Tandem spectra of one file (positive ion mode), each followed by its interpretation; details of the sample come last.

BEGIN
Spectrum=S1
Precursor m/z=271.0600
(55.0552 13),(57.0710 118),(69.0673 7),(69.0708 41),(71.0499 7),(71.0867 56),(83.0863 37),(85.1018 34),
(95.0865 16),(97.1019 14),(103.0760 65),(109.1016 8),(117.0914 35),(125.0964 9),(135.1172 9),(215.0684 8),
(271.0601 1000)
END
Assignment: By mass alone: 117.0914 C6H13O2+, 103.0760 C5H11O2+, 85.1018 C6H13+, 83.0863 C6H11+, 71.0499 C4H7O+, 69.0708 C5H9+. Elutes at 3887 s.

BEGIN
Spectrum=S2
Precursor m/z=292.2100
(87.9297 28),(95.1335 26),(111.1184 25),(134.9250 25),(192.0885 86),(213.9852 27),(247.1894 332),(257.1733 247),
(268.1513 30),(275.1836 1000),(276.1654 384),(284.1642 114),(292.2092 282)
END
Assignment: Losses from the precursor: NH3 to 275.1836, H2O + NH3 to 257.1733, CH3NO to 247.1894. Elutes at 3909 s.

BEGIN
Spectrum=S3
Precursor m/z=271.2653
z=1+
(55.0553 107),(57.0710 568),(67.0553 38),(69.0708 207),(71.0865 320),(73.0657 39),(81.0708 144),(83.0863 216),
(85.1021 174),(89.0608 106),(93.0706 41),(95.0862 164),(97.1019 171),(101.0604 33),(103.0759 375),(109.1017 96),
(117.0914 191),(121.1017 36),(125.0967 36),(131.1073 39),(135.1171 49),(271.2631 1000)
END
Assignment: By mass alone: 131.1073 C7H15O2+, 117.0914 C6H13O2+, 103.0759 C5H11O2+, 101.0604 C5H9O2+, 97.1019 C7H13+, 89.0608 C4H9O2+, 85.1021 C6H13+, 83.0863 C6H11+, 73.0657 C4H9O+, 69.0708 C5H9+. Often a marker: 89.0608 (polyethylene glycol unit); isomers are possible. Elutes at 3911 s.

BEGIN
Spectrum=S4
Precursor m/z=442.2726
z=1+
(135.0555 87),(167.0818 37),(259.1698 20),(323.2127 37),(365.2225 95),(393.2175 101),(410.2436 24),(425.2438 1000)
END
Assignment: Ion formula C25H36N3O4+; adduct and structure open. A better scan would help confirm this. Elutes at 3947 s.

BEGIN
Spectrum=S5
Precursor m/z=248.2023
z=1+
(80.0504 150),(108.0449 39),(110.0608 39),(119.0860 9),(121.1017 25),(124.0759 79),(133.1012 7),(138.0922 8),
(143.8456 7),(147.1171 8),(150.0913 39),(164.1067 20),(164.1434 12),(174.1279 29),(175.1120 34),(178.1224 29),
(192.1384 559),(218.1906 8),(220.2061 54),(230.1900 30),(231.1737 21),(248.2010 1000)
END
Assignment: Ion formula C16H26NO+; adduct and structure open. A better scan would help confirm this. Elutes at 3953 s.

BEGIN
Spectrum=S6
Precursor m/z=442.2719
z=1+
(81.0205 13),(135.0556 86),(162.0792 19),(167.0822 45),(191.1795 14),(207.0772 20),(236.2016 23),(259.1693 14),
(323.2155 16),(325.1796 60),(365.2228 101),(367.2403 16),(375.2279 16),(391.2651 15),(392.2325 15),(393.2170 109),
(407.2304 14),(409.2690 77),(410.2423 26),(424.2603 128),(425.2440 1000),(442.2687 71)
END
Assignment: Ion formula C25H36N3O4+; adduct and structure open. Elutes at 3971 s.

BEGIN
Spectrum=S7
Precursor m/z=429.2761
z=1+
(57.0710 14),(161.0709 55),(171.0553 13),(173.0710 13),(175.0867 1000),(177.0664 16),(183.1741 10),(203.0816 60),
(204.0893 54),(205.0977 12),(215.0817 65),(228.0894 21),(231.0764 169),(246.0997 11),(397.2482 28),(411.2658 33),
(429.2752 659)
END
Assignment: Candidate ion formulas, none certain: C21H43NaO5P+, score 0.29. Elutes at 3981 s.

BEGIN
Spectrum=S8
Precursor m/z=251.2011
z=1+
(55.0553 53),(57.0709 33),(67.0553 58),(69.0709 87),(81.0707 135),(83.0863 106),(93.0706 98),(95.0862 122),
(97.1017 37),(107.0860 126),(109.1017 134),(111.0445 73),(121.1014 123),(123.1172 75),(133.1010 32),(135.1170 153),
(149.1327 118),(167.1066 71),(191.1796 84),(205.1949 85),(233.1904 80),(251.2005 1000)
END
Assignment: Losses from the precursor: H2O to 233.1904, CH2O2 to 205.1949, C2H4O2 to 191.1796. By mass alone: 123.1172 C9H15+, 121.1014 C9H13+, 111.0445 C6H7O2+, 109.1017 C8H13+, 107.0860 C8H11+, 97.1017 C7H13+, 95.0862 C7H11+, 93.0706 C7H9+, 83.0863 C6H11+, 81.0707 C6H9+. Elutes at 3984 s.

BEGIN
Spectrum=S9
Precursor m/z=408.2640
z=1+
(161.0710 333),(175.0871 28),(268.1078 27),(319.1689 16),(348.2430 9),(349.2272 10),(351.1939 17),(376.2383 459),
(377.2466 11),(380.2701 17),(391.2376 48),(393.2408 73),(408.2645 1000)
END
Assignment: Losses from the precursor: NH3 to 391.2376, CH4O to 376.2383. Elutes at 4004 s.

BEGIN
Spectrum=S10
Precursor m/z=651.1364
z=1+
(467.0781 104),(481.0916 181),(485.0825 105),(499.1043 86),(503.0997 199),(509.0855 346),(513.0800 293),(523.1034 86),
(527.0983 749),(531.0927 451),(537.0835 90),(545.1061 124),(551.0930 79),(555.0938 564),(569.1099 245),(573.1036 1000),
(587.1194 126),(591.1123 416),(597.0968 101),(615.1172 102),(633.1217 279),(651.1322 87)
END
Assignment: C32H27O15+; most likely C32H26O15 as [M+H]+. No structure assigned. Elutes at 4130 s.

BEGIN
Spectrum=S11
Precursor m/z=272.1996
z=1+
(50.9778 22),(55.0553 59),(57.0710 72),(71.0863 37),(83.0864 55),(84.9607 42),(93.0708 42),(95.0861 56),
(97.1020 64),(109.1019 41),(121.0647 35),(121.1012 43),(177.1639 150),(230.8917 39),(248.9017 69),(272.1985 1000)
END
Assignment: C16H27NNaO+; most likely C16H27NO as [M+Na]+. No structure assigned. This ion alone may not settle the call. Confidence 0.81. Elutes at 4280 s.
Annotated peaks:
55.0553 C4H7+
57.0710 C4H9+
71.0863 C5H11+
83.0864 C6H11+
93.0708 C7H9+
95.0861 C7H11+
97.1020 C7H13+
109.1019 C8H13+
121.0647 C8H9O+
121.1012 C9H13+
177.1639 C13H21+ (loss of C3H6NNaO)
272.1985 C16H27NNaO+ (precursor)

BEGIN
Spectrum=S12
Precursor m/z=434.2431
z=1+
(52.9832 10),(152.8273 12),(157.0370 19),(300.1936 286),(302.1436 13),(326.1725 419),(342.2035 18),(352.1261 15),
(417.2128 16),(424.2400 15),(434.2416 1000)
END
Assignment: Candidate ion formulas, none certain: C19H37N3O6P+, score 0.78. If right, neutral C19H36N3O6P, [M+H]+. Elutes at 4289 s.

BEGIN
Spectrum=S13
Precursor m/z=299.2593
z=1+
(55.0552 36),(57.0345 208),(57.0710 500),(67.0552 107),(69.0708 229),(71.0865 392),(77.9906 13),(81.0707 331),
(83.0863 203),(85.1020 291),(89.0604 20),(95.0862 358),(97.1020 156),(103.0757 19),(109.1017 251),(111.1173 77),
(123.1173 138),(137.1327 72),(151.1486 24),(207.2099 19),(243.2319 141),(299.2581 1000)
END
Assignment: Probably MG 15:0, C18H36O4, as [M+H-H2O]+. Confidence 0.81. Elutes at 4356 s.
Annotated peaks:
55.0552 C4H7+
57.0345 C3H5O+
57.0710 C4H9+
67.0552 C5H7+
69.0708 C5H9+
71.0865 C5H11+
81.0707 C6H9+
83.0863 C6H11+
85.1020 C6H13+
95.0862 C7H11+
97.1020 C7H13+
109.1017 C8H13+
111.1173 C8H15+
123.1173 C9H15+
137.1327 C10H17+
151.1486 C11H19+
299.2581 C18H35O3+ (precursor)

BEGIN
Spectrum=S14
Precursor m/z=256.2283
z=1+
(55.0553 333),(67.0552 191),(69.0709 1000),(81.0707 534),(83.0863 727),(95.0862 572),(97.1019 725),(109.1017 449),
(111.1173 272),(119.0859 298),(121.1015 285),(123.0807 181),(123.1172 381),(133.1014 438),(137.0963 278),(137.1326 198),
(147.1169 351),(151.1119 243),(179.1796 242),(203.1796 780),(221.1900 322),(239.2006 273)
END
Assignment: C15H30NO2+; most likely C15H26O2 as [M+NH4]+. No structure assigned. Confidence 0.88. Elutes at 4375 s.
Annotated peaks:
55.0553 C4H7+
67.0552 C5H7+
69.0709 C5H9+
81.0707 C6H9+
83.0863 C6H11+
95.0862 C7H11+
97.1019 C7H13+
109.1017 C8H13+
111.1173 C8H15+
119.0859 C9H11+
121.1015 C9H13+
123.0807 C8H11O+
123.1172 C9H15+
133.1014 C10H13+
137.0963 C9H13O+
137.1326 C10H17+
179.1796 C13H23+ (loss of C2H7NO2)

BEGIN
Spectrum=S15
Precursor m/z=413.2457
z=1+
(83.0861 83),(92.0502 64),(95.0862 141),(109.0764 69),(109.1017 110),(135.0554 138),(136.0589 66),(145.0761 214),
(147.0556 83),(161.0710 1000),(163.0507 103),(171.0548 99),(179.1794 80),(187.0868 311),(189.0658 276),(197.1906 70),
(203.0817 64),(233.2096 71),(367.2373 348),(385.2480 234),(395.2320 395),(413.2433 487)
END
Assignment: By mass alone: 163.0507 C8H7N2O2+, 109.1017 C8H13+, 109.0764 C6H9N2+, 95.0862 C7H11+, 92.0502 C6H6N+, 83.0861 C6H11+. Elutes at 4379 s.

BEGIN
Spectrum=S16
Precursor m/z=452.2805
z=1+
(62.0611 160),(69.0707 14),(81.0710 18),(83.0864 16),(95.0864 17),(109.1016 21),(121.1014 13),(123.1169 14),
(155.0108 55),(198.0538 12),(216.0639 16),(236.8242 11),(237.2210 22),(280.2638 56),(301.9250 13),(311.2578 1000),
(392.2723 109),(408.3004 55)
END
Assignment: Ion formula C21H43NO7P+; adduct and structure open. Elutes at 4382 s.

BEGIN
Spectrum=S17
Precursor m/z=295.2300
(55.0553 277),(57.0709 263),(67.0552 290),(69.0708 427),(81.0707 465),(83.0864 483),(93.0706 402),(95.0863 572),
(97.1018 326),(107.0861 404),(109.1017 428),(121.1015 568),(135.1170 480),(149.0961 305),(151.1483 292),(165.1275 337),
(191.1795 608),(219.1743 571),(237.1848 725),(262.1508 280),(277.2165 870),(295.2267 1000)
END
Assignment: By mass alone: 95.0863 C7H11+, 93.0706 C7H9+, 83.0864 C6H11+, 81.0707 C6H9+, 69.0708 C5H9+. Elutes at 4395 s.

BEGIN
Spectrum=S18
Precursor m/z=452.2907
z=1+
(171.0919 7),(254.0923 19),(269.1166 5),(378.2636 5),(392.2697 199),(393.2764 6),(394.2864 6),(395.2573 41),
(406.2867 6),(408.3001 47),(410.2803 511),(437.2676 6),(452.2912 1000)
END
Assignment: Losses from the precursor: C2H2O to 410.2803, C2H4O2 to 392.2697. Candidate ion formulas, none certain: C25H39N3NaO3+, score 0.17. Elutes at 4420 s.

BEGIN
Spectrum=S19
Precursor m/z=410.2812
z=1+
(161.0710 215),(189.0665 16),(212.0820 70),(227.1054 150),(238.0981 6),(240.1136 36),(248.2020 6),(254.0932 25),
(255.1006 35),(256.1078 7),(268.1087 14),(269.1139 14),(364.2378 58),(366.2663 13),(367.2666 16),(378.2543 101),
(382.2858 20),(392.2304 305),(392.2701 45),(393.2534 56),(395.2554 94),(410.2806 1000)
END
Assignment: Losses from the precursor: H2O to 392.2701, CH4O to 378.2543. Elutes at 4438 s.

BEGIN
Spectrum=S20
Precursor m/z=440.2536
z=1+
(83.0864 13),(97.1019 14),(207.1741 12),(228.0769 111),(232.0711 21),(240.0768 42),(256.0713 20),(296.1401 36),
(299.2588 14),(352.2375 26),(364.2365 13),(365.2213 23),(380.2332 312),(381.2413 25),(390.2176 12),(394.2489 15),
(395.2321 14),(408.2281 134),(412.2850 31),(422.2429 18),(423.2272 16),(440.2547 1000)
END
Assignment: Losses from the precursor: CH4O to 408.2281, C2H4O2 to 380.2332. Candidate ion formulas, none certain: C23H35N3NaO4+, score 0.32. Elutes at 4448 s.

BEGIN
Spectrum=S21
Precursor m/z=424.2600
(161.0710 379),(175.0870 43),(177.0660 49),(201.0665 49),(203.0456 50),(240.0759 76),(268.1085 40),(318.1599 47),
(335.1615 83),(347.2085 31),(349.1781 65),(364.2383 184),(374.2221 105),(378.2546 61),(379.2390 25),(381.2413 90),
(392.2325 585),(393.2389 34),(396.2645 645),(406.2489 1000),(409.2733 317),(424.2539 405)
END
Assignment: Losses from the precursor: H2O to 406.2489, CO to 396.2645, C2H4O2 to 364.2383. Elutes at 4458 s.

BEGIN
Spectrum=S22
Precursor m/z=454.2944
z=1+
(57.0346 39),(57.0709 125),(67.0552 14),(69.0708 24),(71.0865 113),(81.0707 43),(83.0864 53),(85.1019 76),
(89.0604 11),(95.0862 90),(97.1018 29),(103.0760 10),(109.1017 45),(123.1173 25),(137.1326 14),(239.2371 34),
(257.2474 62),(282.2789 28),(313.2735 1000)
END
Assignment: Ion formula C21H45NO7P+; adduct and structure open. Elutes at 4477 s.

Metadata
Organism or sample type: Streptomyces coelicolor
Acquired on: Diones UltiMate 3000
Preparation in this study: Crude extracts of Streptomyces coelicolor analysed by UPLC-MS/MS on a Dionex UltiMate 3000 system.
Project: Streptomyces data August 2019
Tags: Streptomyces
